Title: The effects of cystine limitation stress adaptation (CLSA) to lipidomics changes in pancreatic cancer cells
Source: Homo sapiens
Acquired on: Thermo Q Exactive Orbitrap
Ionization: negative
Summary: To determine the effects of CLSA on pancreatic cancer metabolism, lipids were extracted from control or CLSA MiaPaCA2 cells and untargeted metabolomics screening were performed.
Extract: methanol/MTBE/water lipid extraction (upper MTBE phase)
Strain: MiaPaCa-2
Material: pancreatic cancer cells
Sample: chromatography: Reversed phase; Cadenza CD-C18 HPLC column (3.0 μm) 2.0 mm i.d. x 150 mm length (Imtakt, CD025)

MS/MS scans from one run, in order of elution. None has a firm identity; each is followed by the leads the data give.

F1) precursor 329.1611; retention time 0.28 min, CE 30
over 70%: 87.009 [C3H3O3-]	61.988	59.014 [C2H3O2-]	112.987
30 to 70%: 57.034 [C3H5O-]
10 to 30%: 178.958	145.051 [C6H9O4-]	99.046 [C5H7O2-]	97.067 [C6H9O-]	62.913	68.996	97.031	51.009 [H3O3-]	206.987	66.958	93.071 [C7H9-]
Annotation: Ion formula probably C16H25O7-. Confidence 0.61. The spectrum may be mixed.

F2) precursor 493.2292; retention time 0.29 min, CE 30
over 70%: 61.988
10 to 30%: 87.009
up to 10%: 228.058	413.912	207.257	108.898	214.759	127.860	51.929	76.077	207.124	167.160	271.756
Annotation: Low-mass fragments fit 87.009 C3H3O3-, 76.077 C3H10NO-.

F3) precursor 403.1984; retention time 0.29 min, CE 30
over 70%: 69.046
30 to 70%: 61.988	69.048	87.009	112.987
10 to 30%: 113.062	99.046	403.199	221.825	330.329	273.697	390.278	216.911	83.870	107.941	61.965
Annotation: Low-mass fragments fit 87.009 C3H3O3-, 69.046 C3H5N2-.

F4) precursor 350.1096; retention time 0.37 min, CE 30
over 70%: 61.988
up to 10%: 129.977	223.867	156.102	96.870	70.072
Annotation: Formula candidates: C13H20NO10- (score 0.77, explains 55%).

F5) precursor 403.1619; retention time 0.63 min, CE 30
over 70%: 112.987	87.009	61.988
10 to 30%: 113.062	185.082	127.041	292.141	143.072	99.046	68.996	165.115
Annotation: Low-mass fragments fit 143.072 C7H11O3-, 127.041 C6H7O3-, 87.009 C3H3O3-. The spectrum may be mixed.

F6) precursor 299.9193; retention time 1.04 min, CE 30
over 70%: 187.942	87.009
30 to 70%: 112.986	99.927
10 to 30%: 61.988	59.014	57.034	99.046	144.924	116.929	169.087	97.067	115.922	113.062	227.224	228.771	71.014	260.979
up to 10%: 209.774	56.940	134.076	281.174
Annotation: Low-mass fragments fit 97.067 C6H9O-, 87.009 C3H3O3-, 71.014 C3H3O2-, 59.014 C2H3O2-, 57.034 C3H5O-. The spectrum may be mixed.

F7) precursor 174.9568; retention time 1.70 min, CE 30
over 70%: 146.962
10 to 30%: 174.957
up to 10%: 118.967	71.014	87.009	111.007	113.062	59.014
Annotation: Reads as inorganic or metal-containing ion. Confidence 0.80.

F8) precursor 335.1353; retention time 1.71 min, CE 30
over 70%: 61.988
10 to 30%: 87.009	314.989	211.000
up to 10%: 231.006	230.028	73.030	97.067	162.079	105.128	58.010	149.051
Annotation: Low-mass fragments fit 162.079 C7H8N5-, 87.009 C3H3O3-, 73.030 C3H5O2-.

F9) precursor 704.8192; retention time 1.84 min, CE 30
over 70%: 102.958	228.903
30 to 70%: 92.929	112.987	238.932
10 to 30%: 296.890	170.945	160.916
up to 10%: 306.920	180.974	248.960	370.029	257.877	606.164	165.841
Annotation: Probably not a sample metabolite as such: salt cluster ion, C9H9O18Cl2Na10-. Confidence 0.92.

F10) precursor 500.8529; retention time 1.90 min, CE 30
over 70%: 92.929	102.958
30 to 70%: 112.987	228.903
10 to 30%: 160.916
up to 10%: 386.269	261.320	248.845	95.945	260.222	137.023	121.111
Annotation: Reads as inorganic or metal-containing ion. Confidence 0.80.

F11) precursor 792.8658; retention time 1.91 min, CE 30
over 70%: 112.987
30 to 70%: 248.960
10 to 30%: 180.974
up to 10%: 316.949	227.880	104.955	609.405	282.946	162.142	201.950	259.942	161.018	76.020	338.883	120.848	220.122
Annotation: Probably not a sample metabolite as such: salt cluster ion, C12H8O20F6Na9-. Confidence 0.64.

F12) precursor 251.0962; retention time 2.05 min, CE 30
over 70%: 251.096 [precursor]
30 to 70%: 120.961 [C2HO4S-]
up to 10%: 79.958	194.095	112.987	207.140	76.971 [CHO2S-]	81.954	108.023	94.982	92.929	138.972	80.966
Annotation: Ion formula probably C10H19O5S-. This spectrum alone may not be enough to confirm it. Confidence 0.75.
Ranked candidates for C10H20O5S [M-H]-: 30% 2-octoxy-2-oxoethanesulfonic acid, CCCCCCCCOC(=O)CS(=O)(=O)O | 4% 2-(6-methylheptoxy)-2-oxoethanesulfonic acid, CC(C)CCCCCOC(=O)CS(=O)(=O)O | 3% CCCCC(CC)COC(=O)CS(=O)(=O)O (in silico) | 63% something else

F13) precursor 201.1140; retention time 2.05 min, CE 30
over 70%: 201.114 [precursor]
30 to 70%: 87.009 [C3H3O3-]	127.114 [C8H15O- loss of C2H2O3]
10 to 30%: 164.837	139.114 [C9H15O- loss of CH2O3]	59.014 [C2H3O2-]	129.130 [C8H17O- loss of C2O3]	157.124 [C9H17O2- loss of CO2]	183.103 [C10H15O3- loss of H2O]	113.062 [C6H9O2- loss of C4H8O2]	57.034 [C3H5O-]
up to 10%: 157.088 [C8H13O3- loss of C2H4O]	166.834	99.046 [C5H7O2-]	173.119 [C9H17O3- loss of CO]	97.067 [C6H9O-]	71.014 [C3H3O2-]	139.077 [C8H11O2- loss of C2H6O2]	103.005 [C3H3O4- loss of C7H14]	143.036 [C6H7O4- loss of C4H10]	101.025 [C4H5O3-]	155.109 [C9H15O2- loss of CH2O2]	129.057 [C6H9O3- loss of C4H8O]	71.050 [C4H7O-]	111.083 [C7H11O- loss of C3H6O3]	127.041 [C6H7O3- loss of C4H10O]	73.030 [C3H5O2-]	165.837	183.067	85.066 [C5H9O-]	143.072 [C7H11O3- loss of C3H6O]	125.098 [C8H13O- loss of C2H4O3]	60.993 [CHO3-]	128.117	143.109	75.009
Annotation: Ion formula probably C10H17O4-. This spectrum alone may not be enough to confirm it. Confidence 0.73.

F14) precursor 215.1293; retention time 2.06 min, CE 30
over 70%: 215.129 [precursor]
30 to 70%: 157.864
10 to 30%: 171.104 [C9H15O3- loss of C2H4O]	59.014 [C2H3O2-]	197.119 [C11H17O3- loss of H2O]	153.129 [C10H17O- loss of CH2O3]	171.140 [C10H19O2- loss of CO2]	153.093 [C9H13O2- loss of C2H6O2]
up to 10%: 87.009 [C3H3O3-]	125.098 [C8H13O- loss of C3H6O3]	71.014 [C3H3O2-]	57.034 [C3H5O-]	122.895	97.067 [C6H9O-]	73.030 [C3H5O2-]	85.066 [C5H9O-]	113.062 [C6H9O2-]	135.083 [C9H11O- loss of C2H8O3]	99.046 [C5H7O2-]	111.046 [C6H7O2-]	94.926	129.057 [C6H9O3- loss of C5H10O]	127.077 [C7H11O2- loss of C4H8O2]	111.083 [C7H11O-]	61.988	125.874	169.124 [C10H17O2- loss of CH2O2]	143.072 [C7H11O3- loss of C4H8O]	157.051 [C7H9O4- loss of C4H10]	159.861	101.026	101.062 [C5H9O2-]	85.030 [C4H5O2-]	197.083	115.041 [C5H7O3-]	83.051 [C5H7O-]
Annotation: Ion formula C11H19O4-; adduct and structure open. Confidence 0.99. The spectrum may be mixed.

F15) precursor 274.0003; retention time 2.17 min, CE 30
over 70%: 246.005 [C12H8NOS2- loss of CO]
30 to 70%: 274.000 [precursor]
10 to 30%: 132.058	213.077	145.088	59.014
up to 10%: 87.009	169.088	214.081	213.026	134.008	218.011	83.051	247.009	57.034	69.915	87.046	143.072	146.091	61.988	129.057	145.052	97.067	85.030
Annotation: Likely formula C13H9NO2S2 ([M-H]-, ion C13H8NO2S2-). Confidence 0.84.
